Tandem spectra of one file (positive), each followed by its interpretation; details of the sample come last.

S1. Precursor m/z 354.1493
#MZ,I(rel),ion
203.1169,1.00,
120.0807,0.72,C8H10N+
251.1202,0.54,
158.0948,0.48,
262.0980,0.24,
91.0538,0.14,C7H7+
207.0816,0.12,
103.0532,0.10,
231.1131,0.10,C13H15N2O2+
222.1028,0.07,C14H12N3+
176.1005,0.06,
77.0405,0.06,
158.1136,0.06,
86.0972,0.06,C5H12N+
146.0994,0.06,C7H16NS+
56.0498,0.05,C3H6N+
279.1268,0.05,
104.0505,0.05,C7H6N+
84.0439,0.04,C4H6NO+
188.0705,0.04,C11H10NO2+
72.0813,0.04,C4H10N+
162.0606,0.04,
Best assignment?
[M+H]+ of C16H23N3O4S; a weak lead is Phe-Met-Gly, CSCCC(NC(=O)C(N)Cc1ccccc1)C(=O)NCC(=O)O or something close to it. Likely class: Carboxylic acids and derivatives. (p = 0.67). Retention time: 3.8 min.
Structure candidates for C16H23N3O4S [M+H]+, most likely first: Phe-Met-Gly, CSCCC(NC(=O)C(N)Cc1ccccc1)C(=O)NCC(=O)O: 0.67; other: 0.33

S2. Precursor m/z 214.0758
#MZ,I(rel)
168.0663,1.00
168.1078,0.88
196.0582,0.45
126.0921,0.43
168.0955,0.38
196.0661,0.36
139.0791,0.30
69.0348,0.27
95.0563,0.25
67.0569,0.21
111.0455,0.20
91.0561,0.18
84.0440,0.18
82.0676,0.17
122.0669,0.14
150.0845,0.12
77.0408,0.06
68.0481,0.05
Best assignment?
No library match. Formula: undetermined. Precursor loses H2O to 196.0661. Low-mass fragments fit 126.0921 C7H12NO+, 69.0348 C4H5O+. Retention time: 3.8 min.

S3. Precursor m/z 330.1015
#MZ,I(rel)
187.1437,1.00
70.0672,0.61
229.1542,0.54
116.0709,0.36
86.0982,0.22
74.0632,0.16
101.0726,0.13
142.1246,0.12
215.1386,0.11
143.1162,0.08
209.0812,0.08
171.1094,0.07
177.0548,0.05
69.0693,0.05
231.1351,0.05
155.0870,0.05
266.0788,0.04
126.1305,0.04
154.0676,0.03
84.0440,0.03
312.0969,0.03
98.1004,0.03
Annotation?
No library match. Formula: undetermined. Low-mass fragments fit 116.0709 C5H10NO2+, 69.0693 C5H9+. Retention time: 3.8 min.

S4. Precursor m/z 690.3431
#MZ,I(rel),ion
263.1365,1.00,C9H19N4O5+
428.2140,0.15,
286.1738,0.11,C8H24N5O6+
70.0679,0.09,
690.3423,0.04,precursor
204.0920,0.04,
264.1410,0.03,
155.0758,0.03,
410.2108,0.03,
130.0502,0.02,
Which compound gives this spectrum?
Ion formula probably C32H48N7O10+. (p = 0.62). Retention time: 3.8 min.

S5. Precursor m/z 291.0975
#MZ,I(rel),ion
154.0656,1.00,C11H8N+
144.0801,0.55,C10H10N+
218.0830,0.53,C12H12NO3+ (loss of C2H3NO2)
200.0677,0.40,C9H12O5+•
143.0753,0.36,
156.0804,0.30,C11H10N+
172.0736,0.27,
182.0581,0.27,C9H10O4+•
166.0696,0.24,
155.0705,0.22,
230.0862,0.22,
184.0759,0.19,C12H10NO+
129.0702,0.15,C10H9+
157.0594,0.12,
276.1176,0.12,
118.0696,0.11,
132.0784,0.11,
130.0565,0.11,
128.0610,0.11,
273.0914,0.09,
263.1117,0.09,
263.1437,0.09,
Best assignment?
Ion C14H15N2O5+, likely [M+H]+ of C14H14N2O5; structure open. (p = 0.80). Retention time: 3.8 min.

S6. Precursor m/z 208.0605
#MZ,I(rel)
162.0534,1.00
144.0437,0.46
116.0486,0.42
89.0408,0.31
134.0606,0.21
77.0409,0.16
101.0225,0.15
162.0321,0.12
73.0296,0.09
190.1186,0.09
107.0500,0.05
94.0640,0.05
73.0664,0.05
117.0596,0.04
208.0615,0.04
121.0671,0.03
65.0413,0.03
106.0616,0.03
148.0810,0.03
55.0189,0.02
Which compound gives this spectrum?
Ion formula probably C10H10NO4+. The call may need more than this one scan. Retention time: 3.9 min.

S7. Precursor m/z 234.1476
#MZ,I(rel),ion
234.1478,1.00,precursor
188.1402,0.62,
172.1126,0.34,C12H14N+ (loss of C2H6O2)
218.1171,0.32,C13H16NO2+ (loss of CH4)
173.1196,0.17,C12H15N+•
219.1248,0.16,C13H17NO2+•
174.1281,0.14,C12H16N+ (loss of C2H4O2)
189.1509,0.13,C13H19N+•
204.1069,0.06,
191.1008,0.06,
146.0989,0.05,
156.0848,0.05,
158.0976,0.04,C11H12N+ (loss of C3H8O2)
157.0821,0.04,
144.0795,0.04,
143.0757,0.04,
146.0650,0.04,
147.0889,0.03,
145.0928,0.03,
202.1208,0.03,
216.1300,0.03,
130.0609,0.03,
Best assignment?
Ion formula probably C14H20NO2+. (p = 0.81). Retention time: 3.9 min.

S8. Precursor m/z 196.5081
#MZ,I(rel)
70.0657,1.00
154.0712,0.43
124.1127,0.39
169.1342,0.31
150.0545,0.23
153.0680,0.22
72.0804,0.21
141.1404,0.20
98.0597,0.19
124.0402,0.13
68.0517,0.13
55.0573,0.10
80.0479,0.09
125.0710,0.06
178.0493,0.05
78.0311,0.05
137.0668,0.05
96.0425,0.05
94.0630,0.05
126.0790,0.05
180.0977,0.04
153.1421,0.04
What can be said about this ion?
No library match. Formula: undetermined. Retention time: 3.9 min.

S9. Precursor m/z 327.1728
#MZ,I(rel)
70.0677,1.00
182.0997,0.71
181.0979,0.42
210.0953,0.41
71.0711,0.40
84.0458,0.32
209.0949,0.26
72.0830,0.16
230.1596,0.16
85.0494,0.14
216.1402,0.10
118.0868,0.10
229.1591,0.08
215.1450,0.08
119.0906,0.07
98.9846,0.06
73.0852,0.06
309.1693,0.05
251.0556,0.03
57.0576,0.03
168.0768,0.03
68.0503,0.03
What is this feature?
Ion formula probably C15H24N3O5+. The selected precursor is its M+1 isotope peak. Retention time: 3.9 min.

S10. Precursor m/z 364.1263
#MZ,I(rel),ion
364.1274,1.00,precursor
346.1264,0.91,
328.1045,0.56,C15H19KN3O3+ (loss of 2 H2O)
336.1122,0.30,
243.1115,0.30,C9H20KN2O3+
194.0909,0.23,
247.0380,0.21,C11H12KO4+
253.0816,0.20,C11H13N2O5+
186.0009,0.20,
168.0796,0.19,C7H15KNO+
156.0789,0.16,C6H15KNO+
70.0653,0.14,C4H8N+
170.0981,0.14,C12H12N+
156.9644,0.14,C2H2KN2O4+
261.0150,0.13,
219.0406,0.12,C8H10KN3O2+•
120.0806,0.12,C8H10N+
252.1015,0.11,C11H19KNO3+
235.1142,0.11,
214.0806,0.11,
164.0631,0.09,C13H8+•
163.0795,0.09,
What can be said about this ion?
Ion formula probably C15H23KN3O5+. Another ion of the same compound would help confirm this. (p = 0.89). Retention time: 3.9 min.

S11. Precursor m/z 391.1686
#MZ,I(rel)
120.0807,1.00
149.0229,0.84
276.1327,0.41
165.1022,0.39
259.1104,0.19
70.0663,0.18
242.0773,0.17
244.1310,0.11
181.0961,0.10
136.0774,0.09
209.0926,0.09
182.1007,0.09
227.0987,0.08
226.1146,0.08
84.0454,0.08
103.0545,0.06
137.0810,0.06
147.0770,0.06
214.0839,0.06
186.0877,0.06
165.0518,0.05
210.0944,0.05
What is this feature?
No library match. Formula: undetermined. Low-mass fragments fit 120.0807 C8H10N+, 103.0545 C8H7+, 84.0454 C4H6NO+, 70.0663 C4H8N+. Retention time: 3.9 min.

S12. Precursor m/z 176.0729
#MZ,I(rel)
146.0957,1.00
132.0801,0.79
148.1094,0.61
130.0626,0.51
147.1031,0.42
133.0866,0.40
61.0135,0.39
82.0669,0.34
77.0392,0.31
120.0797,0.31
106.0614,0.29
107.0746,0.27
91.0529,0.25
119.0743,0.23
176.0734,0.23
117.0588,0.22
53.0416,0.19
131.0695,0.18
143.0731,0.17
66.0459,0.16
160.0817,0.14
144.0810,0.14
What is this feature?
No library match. Formula: undetermined. Low-mass fragments fit 77.0392 C6H5+. Retention time: 4.0 min.

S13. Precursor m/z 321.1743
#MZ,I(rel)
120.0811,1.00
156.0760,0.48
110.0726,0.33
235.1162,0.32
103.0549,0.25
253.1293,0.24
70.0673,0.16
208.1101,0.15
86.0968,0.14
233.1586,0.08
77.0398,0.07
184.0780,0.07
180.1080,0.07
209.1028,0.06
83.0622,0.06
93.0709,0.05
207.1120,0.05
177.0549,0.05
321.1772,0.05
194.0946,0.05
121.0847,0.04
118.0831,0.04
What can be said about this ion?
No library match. Formula: undetermined. Low-mass fragments fit 120.0811 C8H10N+, 103.0549 C8H7+, 93.0709 C7H9+, 86.0968 C5H12N+, 77.0398 C6H5+. Retention time: 4.0 min.

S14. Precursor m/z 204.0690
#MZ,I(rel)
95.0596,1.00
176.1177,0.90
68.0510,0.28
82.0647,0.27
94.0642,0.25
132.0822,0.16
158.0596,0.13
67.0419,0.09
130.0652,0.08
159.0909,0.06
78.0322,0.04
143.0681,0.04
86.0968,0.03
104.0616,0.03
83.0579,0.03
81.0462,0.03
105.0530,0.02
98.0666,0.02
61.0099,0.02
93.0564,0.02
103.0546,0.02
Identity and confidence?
Ion formula probably C8H14NO3S+. Another ion of the same compound would help confirm this. Some main peaks are unassigned, so the spectrum may be mixed. Retention time: 4.0 min.

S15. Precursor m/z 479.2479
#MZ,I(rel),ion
215.1377,1.00,C8H20N2NaO3+
479.2430,0.31,
136.0747,0.28,
192.0999,0.24,C9H15NNaO2+
244.1260,0.24,C8H19N3NaO4+
245.1298,0.23,
70.0675,0.20,
235.1419,0.14,
217.1169,0.11,C7H18N2NaO4+
237.1214,0.09,
181.0978,0.08,C9H13N2O2+
461.1541,0.08,
203.1083,0.07,C13H15O2+
119.0479,0.07,
130.0492,0.07,
461.2065,0.05,
147.0760,0.05,C5H11N2O3+
263.1439,0.05,C19H19O+
209.0952,0.05,
207.1154,0.05,
237.1329,0.04,
348.1603,0.04,
What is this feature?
Ion formula probably C21H36N4NaO7+. Another ion of the same compound would help confirm this. (p = 0.77). Retention time: 4.0 min.

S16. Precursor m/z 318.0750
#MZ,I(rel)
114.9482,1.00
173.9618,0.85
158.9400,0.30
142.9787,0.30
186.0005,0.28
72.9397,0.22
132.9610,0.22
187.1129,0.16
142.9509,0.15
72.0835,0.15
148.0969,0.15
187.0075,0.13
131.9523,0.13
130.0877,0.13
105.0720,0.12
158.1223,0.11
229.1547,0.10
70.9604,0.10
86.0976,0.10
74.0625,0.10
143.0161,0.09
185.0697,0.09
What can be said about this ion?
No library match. Formula: undetermined. Low-mass fragments fit 148.0969 C6H14NO3+, 130.0877 C6H12NO2+, 86.0976 C5H12N+. Retention time: 4.0 min.

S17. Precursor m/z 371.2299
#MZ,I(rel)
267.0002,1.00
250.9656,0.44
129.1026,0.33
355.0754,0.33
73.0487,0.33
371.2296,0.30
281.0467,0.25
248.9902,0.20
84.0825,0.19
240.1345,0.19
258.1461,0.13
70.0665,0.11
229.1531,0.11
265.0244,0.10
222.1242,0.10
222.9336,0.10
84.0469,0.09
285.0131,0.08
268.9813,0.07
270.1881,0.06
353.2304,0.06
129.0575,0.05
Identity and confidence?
Likely siloxane background ion. (p = 0.95). Retention time: 4.0 min.

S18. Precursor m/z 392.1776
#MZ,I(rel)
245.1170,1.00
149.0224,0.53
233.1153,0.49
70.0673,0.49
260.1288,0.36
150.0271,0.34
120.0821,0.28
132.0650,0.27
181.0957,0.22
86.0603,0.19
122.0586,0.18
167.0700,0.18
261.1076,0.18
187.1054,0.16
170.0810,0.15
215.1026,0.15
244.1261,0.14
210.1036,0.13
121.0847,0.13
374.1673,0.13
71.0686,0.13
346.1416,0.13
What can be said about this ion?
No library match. Formula: undetermined. Precursor loses H2O to 374.1673. Low-mass fragments fit 132.0650 C5H10NO3+, 120.0821 C8H10N+, 86.0603 C4H8NO+. Retention time: 4.0 min.

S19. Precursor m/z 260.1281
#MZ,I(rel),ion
242.1177,1.00,C15H16NO2+ (loss of H2O)
105.0708,0.93,C8H9+
260.1249,0.27,
77.0417,0.21,
70.0653,0.17,C4H8N+
103.0561,0.17,
201.1187,0.13,
170.0915,0.10,
144.0780,0.10,
98.0620,0.09,
168.0739,0.09,
242.0616,0.09,
98.9714,0.08,
158.0996,0.07,
79.0588,0.06,
79.0520,0.06,
244.0539,0.05,
225.1397,0.05,
220.0256,0.05,
117.0761,0.05,
107.0558,0.05,
196.0726,0.05,
What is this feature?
Ion C15H18NO3+, likely [M+H]+ of C15H17NO3; structure open. (p = 0.85). Retention time: 4.1 min.

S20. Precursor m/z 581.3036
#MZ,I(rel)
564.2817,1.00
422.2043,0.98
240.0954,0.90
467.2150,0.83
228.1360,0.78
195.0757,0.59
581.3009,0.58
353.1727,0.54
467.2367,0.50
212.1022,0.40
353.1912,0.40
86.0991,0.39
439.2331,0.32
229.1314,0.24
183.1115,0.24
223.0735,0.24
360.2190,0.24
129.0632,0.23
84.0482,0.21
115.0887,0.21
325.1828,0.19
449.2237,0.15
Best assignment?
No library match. Formula: undetermined. Precursor loses NH3 to 564.2817. Retention time: 4.1 min.

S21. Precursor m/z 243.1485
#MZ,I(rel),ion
121.0645,1.00,C8H9O+
77.0416,0.39,
103.0545,0.28,C8H7+
91.0540,0.26,C7H7+
243.1516,0.18,precursor
93.0721,0.16,
70.0670,0.08,
86.1002,0.07,
123.0945,0.07,
108.0693,0.06,
95.0898,0.06,
51.0257,0.06,
170.0880,0.05,
123.0857,0.05,
197.0502,0.04,
197.0641,0.04,
98.0575,0.04,
154.0535,0.04,
130.0674,0.03,
101.0412,0.03,
144.0977,0.03,
55.0580,0.03,
What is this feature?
Ion formula probably C15H19N2O+. The call may need more than this one scan. (p = 0.78). Retention time: 4.1 min.

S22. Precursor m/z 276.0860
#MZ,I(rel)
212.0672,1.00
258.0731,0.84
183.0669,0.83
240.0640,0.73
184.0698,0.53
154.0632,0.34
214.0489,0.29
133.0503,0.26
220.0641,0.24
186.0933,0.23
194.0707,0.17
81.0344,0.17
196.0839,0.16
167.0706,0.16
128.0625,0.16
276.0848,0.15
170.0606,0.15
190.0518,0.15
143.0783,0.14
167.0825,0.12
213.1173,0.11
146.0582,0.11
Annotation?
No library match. Formula: undetermined. Low-mass fragments fit 81.0344 C5H5O+. Retention time: 4.1 min.

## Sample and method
Source given for the study: vinegar
MS platform: Agilent 5977B,  TripleTOF5600
Material: commercial vinegar
Data set: Comprehensive Metabolomic Comparison of Five Cereal Vinegars Using Non-Targeted and Chemical Isotope Labeling LC-MS Analysis
